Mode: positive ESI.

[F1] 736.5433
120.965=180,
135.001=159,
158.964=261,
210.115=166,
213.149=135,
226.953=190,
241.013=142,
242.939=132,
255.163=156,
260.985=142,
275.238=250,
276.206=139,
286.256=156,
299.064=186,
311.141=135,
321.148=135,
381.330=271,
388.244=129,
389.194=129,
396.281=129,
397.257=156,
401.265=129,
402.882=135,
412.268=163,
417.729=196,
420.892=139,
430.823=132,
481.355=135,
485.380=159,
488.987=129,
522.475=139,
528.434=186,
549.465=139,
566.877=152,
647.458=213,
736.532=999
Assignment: A weak lead: HexCer 34:2;O3, C40H75NO9, [M+Na]+. This ion alone may not settle the call. Retention 574 s.
Assigned peaks: 210.115 = C11H16NO3+ | 213.149 = C12H21O3+ | 275.238 = C19H31O+ | 286.256 = C20H32N+ | 381.330 = C22H46NaO3+ | 528.434 = C32H59NNaO3+ | 549.465 = C38H61O2+ | 736.532 = C40H75NNaO9+ (precursor)

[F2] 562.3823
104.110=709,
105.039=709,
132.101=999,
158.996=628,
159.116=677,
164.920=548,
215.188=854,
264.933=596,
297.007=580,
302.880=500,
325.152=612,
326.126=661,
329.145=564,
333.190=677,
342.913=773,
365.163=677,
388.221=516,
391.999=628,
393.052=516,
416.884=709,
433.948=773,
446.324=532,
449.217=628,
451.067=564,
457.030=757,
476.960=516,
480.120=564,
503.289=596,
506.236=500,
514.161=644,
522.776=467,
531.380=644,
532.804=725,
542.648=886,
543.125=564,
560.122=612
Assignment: Best ion formula, uncertain: C32H52NO7+. The call may need more than this one scan. Much of the strong signal is not assigned to this ion. Retention 368 s.

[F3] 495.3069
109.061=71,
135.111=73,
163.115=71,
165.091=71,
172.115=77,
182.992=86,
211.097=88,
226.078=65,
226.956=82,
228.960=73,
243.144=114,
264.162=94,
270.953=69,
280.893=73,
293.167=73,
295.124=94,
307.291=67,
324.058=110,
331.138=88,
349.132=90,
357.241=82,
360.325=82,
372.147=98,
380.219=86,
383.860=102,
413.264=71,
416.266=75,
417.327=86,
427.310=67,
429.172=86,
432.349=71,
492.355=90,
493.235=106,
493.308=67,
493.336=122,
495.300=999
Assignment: Best ion formula, uncertain: C29H45NaO3P+. This ion alone may not settle the call. Retention 556 s.

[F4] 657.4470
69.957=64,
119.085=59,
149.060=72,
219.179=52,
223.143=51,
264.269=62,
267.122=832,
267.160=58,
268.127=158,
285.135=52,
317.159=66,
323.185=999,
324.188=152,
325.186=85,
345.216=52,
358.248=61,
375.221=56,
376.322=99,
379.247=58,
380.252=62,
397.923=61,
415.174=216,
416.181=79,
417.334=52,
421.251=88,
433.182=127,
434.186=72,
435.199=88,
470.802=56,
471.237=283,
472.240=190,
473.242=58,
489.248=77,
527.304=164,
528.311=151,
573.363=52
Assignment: Tentatively CC(C)(C)c1cc(CCC(=O)OCC(CO)(CO)COC(=O)CCc2cc(C(C)(C)C)c(O)c(C(C)(C)C)c2)cc(C(C)(C)C)c1O (C39H60O8, [M+H]+). Retention 492 s.
Assigned peaks: 119.085 = C9H11+ | 149.060 = C9H9O2+ | 267.122 = C14H19O5+ | 267.160 = C15H23O4+ | 285.135 = C14H21O6+ | 317.159 = C15H25O7+ | 323.185 = C18H27O5+ | 325.186 = C14H29O8+ | 379.247 = C22H35O5+ | 415.174 = C23H27O7+ | 417.334 = C27H45O3+ | 433.182 = C23H29O8+ | 435.199 = C23H31O8+ | 471.237 = C27H35O7+ | 489.248 = C27H37O8+ | 527.304 = C31H43O7+ | 573.363 = C37H49O5+ loss of C2H12O3
Possible structures for C39H60O8 [M+H]+ (probability): CC(C)(C)c1cc(CCC(=O)OCC(CO)(CO)COC(=O)CCc2cc(C(C)(C)C)c(O)c(C(C)(C)C)c2)cc(C(C)(C)C)c1O, p=0.60 | CC(C)(C)c1cc(CCC(=O)OCC(C)(COC(=O)CCc2cc(C(C)(C)C)c(O)c(C(C)(C)C)c2)C(O)O)cc(C(C)(C)C)c1O, p=0.07 | not listed, p=0.33

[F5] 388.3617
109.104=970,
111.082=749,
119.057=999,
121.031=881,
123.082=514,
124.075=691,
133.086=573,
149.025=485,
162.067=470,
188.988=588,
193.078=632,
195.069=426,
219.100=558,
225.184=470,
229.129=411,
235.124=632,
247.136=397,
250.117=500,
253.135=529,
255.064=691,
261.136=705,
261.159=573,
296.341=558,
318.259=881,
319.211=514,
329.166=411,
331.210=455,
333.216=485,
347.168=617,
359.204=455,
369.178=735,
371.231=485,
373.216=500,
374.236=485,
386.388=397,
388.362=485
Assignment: Best ion formula, uncertain: C24H47NNaO+. This ion alone may not settle the call. Much of the strong signal is not assigned to this ion. Retention 601 s.

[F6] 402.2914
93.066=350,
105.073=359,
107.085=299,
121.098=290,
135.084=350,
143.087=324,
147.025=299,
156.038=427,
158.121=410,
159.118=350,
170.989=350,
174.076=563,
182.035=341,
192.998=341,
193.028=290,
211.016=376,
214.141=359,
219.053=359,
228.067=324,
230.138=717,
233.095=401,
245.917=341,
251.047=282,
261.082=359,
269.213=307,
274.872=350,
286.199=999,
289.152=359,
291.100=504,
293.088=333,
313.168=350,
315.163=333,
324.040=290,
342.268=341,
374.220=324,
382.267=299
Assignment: Best ion formula, uncertain: C21H40NO6+. This scan alone may not settle the call. Much of the strong signal is not assigned to this ion. Retention 354 s.

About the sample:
The study covers: Acropora, Porites
MS platform: maXis
Sample: transect sample: A; extract: 70% methanol; method: maXis qTOF positive mode; material: coral or algae tissue disc; setting: Flint island
Title: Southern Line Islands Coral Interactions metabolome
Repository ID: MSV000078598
